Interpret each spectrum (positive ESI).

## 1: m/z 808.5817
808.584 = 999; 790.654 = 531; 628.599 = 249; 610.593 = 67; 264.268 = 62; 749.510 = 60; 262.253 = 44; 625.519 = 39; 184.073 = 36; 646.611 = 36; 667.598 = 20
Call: Losses from the precursor: C3H9N to 749.510. Main product ions: 749.510 C41H75NaO8P+, 264.268 C18H34N+, 262.253 C18H32N+. Tentative composition C44H84NNaO8P+. It comes off at 7.6 min.

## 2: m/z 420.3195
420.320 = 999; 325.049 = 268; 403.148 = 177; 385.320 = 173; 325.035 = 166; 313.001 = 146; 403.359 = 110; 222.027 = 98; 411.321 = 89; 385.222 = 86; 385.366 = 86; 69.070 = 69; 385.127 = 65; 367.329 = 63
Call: Fragments with one fitting formula: 69.070 C5H9+. No formula scored well. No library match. It comes off at 8.0 min.

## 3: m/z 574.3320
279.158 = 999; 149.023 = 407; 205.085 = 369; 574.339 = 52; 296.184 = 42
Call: Tentatively Dibutyl phthalate, CCCCOC(=O)c1ccccc1C(=O)OCCCC or a related isomer (C16H22O4, [2M+NH4]+). Another ion of the same compound would help confirm this. It comes off at 8.4 min.

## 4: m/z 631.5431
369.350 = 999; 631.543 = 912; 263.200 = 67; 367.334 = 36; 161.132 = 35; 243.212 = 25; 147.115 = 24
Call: Fragment formulas: 369.350 C27H45+, 263.200 C17H27O2+. A weak lead: CE 17:4, C44H70O2, [M+H]+. It comes off at 8.9 min.

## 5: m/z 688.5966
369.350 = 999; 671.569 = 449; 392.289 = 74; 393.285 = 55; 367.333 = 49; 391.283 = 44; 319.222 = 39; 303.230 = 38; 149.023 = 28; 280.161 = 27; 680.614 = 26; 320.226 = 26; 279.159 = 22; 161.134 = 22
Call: Losses from the precursor: NH3 to 671.569. Candidate ion formulas, none certain: C42H78N3O4+ (score 0.89, explains 83%). The first would be C42H74N2O4 as [M+NH4]+. Under C42H78N3O4+: fragment formulas: 671.569 C42H75N2O4+, 392.289 C22H38N3O3+, 369.350 C27H45+, 367.333 C22H43N2O2+. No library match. It comes off at 9.3 min.

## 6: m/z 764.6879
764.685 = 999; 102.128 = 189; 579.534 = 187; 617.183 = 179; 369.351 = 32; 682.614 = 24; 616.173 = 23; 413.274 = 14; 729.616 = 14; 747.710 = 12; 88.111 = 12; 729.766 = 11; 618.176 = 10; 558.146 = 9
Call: Fragments with one fitting formula: 102.128 C6H16N+, 88.111 C5H14N+. No formula scored well. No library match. It comes off at 9.5 min.

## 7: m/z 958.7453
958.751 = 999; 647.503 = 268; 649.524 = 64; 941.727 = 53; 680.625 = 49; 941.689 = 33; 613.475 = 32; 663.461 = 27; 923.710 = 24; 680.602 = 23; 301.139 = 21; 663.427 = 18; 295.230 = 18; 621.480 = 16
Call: Tentative composition C61H100NO7+. Another ion of the same compound would help confirm this. It comes off at 9.5 min.

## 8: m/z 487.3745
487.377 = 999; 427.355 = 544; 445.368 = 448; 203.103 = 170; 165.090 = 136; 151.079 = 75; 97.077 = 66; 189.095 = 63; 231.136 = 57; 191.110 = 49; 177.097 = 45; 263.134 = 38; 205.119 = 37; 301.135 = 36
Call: Losses from the precursor: C2H4O2 to 427.355. No formula scored well. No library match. It comes off at 9.7 min.

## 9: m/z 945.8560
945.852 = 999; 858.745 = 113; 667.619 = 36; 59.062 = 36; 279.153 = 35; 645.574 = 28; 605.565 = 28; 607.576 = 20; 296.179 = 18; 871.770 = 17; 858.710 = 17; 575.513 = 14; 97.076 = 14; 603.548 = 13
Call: Ion formula C59H113N2O6+; adduct and structure open. Another ion of the same compound would help confirm this. It comes off at 10.9 min.

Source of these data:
Organism: Mus musculus
Treatment: high-fat diet
Material: plasma
Time: 16 weeks of age
Strain: C57BL/6
Data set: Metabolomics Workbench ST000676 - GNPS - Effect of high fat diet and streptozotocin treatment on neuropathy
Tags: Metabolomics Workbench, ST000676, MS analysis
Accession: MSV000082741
